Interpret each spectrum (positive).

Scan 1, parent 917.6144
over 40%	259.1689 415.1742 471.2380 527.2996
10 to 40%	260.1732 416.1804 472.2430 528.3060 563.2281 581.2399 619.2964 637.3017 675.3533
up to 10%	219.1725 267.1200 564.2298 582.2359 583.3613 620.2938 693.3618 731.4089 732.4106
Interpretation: [M+H]+ of C56H84O10, probably CC(C)(C)c1cc(CCC(=O)OCC(CO)(COC(=O)CCc2cc(C(C)(C)C)c(O)c(C(C)(C)C)c2)COC(=O)CCc2cc(C(C)(C)C)c(O)c(C(C)(C)C)c2)cc(C(C)(C)C)c1O. Eluted at 8.7 min.
Possible structures for C56H84O10 [M+H]+ (probability): CC(C)(C)c1cc(CCC(=O)OCC(CO)(COC(=O)CCc2cc(C(C)(C)C)c(O)c(C(C)(C)C)c2)COC(=O)CCc2cc(C(C)(C)C)c(O)c(C(C)(C)C)c2)cc(C(C)(C)C)c1O, p=0.73; something else, p=0.27

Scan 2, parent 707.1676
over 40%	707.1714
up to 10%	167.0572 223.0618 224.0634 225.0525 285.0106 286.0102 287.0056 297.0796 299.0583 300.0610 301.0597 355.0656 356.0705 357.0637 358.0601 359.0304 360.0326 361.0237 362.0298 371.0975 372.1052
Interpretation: Reads as siloxane background ion. A better scan would help confirm this. Eluted at 8.6 min.

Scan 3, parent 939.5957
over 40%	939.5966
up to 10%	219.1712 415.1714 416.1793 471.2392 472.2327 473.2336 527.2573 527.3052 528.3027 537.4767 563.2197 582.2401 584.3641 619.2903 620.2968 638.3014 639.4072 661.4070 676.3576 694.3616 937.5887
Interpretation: Tentative composition C56H84NaO10+. This ion alone may not settle the call. Eluted at 8.7 min.

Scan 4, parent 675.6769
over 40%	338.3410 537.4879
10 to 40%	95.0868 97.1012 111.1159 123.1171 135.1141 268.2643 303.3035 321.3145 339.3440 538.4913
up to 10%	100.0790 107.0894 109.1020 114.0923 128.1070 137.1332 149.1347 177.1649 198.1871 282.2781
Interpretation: A weak lead: FA 22:1 amide, C22H43NO, [2M+H]+. This ion alone may not settle the call. Eluted at 8.4 min.

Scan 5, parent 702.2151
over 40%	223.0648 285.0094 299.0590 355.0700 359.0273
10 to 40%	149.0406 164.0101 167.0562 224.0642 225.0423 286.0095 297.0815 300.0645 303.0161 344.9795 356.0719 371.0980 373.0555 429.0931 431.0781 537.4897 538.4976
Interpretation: Reads as siloxane background ion. Eluted at 8.7 min.

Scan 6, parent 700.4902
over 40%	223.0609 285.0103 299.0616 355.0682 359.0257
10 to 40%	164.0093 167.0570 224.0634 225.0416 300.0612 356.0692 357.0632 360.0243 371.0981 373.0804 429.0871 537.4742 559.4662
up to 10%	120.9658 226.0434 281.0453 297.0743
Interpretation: Tentative composition C36H72NNaO8P+. A better scan would help confirm this. Eluted at 8.6 min.

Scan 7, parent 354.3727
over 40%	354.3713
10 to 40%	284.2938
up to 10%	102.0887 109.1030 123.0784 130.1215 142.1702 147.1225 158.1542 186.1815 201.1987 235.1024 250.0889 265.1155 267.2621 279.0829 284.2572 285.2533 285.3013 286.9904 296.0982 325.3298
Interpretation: Peaks explained: 284.2938 C18H38NO+, 158.1542 C9H20NO+. C23H48NO+; most likely C23H47NO as [M+H]+. No structure assigned. Eluted at 8.7 min.
Possible structures for C23H47NO [M+H]+ (probability): amylamine-C18:0, CCCCCCCCCCCCCCCCCC(=O)NCCCCC, p=0.18; N-(3-methylbutyl)octadecanamide, CCCCCCCCCCCCCCCCCC(=O)NCCC(C)C, p=0.14; N-octadecylpentanamide, CCCCCCCCCCCCCCCCCCNC(=O)CCCC, p=0.03; something else, p=0.65

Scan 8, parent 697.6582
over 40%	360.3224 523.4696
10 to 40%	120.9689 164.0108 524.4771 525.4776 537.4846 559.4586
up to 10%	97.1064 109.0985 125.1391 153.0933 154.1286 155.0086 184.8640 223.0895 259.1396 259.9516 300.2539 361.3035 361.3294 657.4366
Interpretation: The ion is C44H86N2NaO2+. A better scan would help confirm this. Eluted at 8.5 min.

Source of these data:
Organism or sample type: Bacillus subtilis
Acquired on: maXis
Genotype: morphotype S
Strain: EA-CB0015
Dataset: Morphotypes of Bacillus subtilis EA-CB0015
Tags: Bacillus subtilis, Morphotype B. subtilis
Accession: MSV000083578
